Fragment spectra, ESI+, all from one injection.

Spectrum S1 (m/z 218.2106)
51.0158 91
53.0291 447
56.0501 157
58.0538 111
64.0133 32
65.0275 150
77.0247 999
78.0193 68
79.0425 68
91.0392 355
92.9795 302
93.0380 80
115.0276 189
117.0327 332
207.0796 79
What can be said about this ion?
Tentative composition C12H28NO2+. A better scan would help confirm this. Some main peaks are unassigned, so the spectrum may be mixed. Elutes at 1.3 min.

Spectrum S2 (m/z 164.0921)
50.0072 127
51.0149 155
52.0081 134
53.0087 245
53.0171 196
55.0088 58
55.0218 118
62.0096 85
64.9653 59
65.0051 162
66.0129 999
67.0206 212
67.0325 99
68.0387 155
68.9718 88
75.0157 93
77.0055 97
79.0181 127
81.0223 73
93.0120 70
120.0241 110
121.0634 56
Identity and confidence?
The ion is C7H10N5+. A better scan would help confirm this. Some main peaks are unassigned, so the spectrum may be mixed. Elutes at 1.2 min.

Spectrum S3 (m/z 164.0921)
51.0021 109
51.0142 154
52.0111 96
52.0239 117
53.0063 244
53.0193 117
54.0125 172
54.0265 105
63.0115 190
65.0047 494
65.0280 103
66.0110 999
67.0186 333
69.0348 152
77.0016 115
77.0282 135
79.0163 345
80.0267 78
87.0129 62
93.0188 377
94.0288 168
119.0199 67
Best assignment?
The ion is C7H10N5+. A better scan would help confirm this. Some main peaks are unassigned, so the spectrum may be mixed. Elutes at 1.2 min.

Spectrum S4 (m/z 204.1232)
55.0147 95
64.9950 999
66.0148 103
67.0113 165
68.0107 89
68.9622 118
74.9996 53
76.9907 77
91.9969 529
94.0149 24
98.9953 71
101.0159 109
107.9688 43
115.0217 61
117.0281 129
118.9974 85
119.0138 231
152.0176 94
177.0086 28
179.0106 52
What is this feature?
Tentative composition C10H14N5+. A better scan would help confirm this. Some main peaks are unassigned, so the spectrum may be mixed. Elutes at 1.3 min.

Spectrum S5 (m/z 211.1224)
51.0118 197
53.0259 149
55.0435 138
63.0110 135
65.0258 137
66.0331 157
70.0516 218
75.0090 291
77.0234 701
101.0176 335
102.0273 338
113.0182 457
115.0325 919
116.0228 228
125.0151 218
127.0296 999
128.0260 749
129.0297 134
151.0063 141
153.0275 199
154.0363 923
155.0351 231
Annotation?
The ion is C14H15N2+. A better scan would help confirm this. Some main peaks are unassigned, so the spectrum may be mixed. Elutes at 1.3 min.

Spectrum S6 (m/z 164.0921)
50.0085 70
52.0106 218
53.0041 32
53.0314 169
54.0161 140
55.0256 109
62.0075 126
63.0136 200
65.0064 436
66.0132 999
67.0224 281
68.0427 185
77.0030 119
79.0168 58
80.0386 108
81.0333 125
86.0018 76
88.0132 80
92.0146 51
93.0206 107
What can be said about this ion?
The ion is C7H10N5+. A better scan would help confirm this. Some main peaks are unassigned, so the spectrum may be mixed. Elutes at 1.2 min.

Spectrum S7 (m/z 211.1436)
53.0404 51
55.0516 111
56.0468 44
56.9659 64
56.9788 26
65.0417 45
68.0454 52
70.0651 999 C4H8N+
71.0674 39
76.8863 33
77.0344 104
114.0384 21
145.0605 49
165.0682 63
What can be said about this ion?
Ion C11H19N2O2+, likely [M+H]+ of C11H18N2O2; structure open. A better scan would help confirm this. Estimated probability 0.75. Elutes at 1.2 min.
Possible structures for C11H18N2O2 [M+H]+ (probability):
  Cyclo(proline-leucine), CC(C)CC1NC(=O)C2CCCN2C1=O (0.11)
  none of these (0.89)

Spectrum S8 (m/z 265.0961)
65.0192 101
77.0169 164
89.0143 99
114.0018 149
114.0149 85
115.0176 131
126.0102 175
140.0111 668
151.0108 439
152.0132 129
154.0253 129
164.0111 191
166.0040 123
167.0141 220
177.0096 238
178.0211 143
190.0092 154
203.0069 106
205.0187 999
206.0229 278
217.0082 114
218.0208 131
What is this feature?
Tentative composition C16H13N2O2+. A better scan would help confirm this. Some main peaks are unassigned, so the spectrum may be mixed. Elutes at 1.3 min.

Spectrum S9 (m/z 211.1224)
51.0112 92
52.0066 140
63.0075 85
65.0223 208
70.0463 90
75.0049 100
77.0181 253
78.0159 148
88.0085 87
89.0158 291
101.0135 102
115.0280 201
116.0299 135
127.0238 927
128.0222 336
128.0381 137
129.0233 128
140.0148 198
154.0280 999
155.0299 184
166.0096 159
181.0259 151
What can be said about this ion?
The ion is C14H15N2+. A better scan would help confirm this. Some main peaks are unassigned, so the spectrum may be mixed. Elutes at 1.3 min.

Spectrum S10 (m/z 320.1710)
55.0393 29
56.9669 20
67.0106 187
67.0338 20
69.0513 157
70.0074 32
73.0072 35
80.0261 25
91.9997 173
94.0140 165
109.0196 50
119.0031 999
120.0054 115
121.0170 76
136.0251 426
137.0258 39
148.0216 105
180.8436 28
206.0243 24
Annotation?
Tentative composition C15H22N5O3+. A better scan would help confirm this. Some main peaks are unassigned, so the spectrum may be mixed. Elutes at 1.3 min.

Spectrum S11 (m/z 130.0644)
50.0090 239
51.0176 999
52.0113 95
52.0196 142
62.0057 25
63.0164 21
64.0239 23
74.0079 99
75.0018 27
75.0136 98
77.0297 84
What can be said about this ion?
Tentative composition C9H8N+. Some main peaks are unassigned, so the spectrum may be mixed. Elutes at 1.4 min.

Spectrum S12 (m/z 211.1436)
51.0227 60 C4H3+
53.0364 196
55.0531 147 C4H7+
57.0570 51
58.0307 65
63.0214 65 C5H3+
65.0435 71
67.0508 130
68.0470 69
70.0639 999 C4H8N+
77.0364 85
80.0496 52 C5H6N+
89.0365 185
93.0501 58
97.0372 59
97.0737 112
98.0415 205
109.0689 69
115.0568 99
126.0485 87
128.0584 87
167.0693 146
Which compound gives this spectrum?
Ion C11H19N2O2+, likely [M+H]+ of C11H18N2O2; structure open. Estimated probability 0.85. Elutes at 1.2 min.

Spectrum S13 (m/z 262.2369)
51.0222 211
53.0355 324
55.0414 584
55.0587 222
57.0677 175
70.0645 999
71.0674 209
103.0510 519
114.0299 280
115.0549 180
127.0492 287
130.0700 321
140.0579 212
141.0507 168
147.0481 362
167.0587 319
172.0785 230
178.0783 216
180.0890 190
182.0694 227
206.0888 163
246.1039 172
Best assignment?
Tentative composition C14H32NO3+. A better scan would help confirm this. Some main peaks are unassigned, so the spectrum may be mixed. Elutes at 1.4 min.

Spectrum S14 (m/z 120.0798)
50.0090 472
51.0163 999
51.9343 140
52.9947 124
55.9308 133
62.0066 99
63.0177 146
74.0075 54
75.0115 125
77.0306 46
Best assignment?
Tentative composition C8H10N+. Some main peaks are unassigned, so the spectrum may be mixed. Elutes at 1.3 min.

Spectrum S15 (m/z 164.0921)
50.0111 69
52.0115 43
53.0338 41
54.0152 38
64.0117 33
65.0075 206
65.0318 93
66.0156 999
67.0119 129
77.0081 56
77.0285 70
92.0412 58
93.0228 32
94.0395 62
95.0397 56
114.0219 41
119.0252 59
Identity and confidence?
The ion is C7H10N5+. A better scan would help confirm this. Some main peaks are unassigned, so the spectrum may be mixed. Elutes at 1.2 min.

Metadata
Source: Antarctic bacteria
MS platform: Agilent QTOF
Sample: medium: M2
Study: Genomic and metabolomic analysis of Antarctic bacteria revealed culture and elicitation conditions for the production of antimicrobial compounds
Tags: Metabolome, Antarctic, Bacteria
Repository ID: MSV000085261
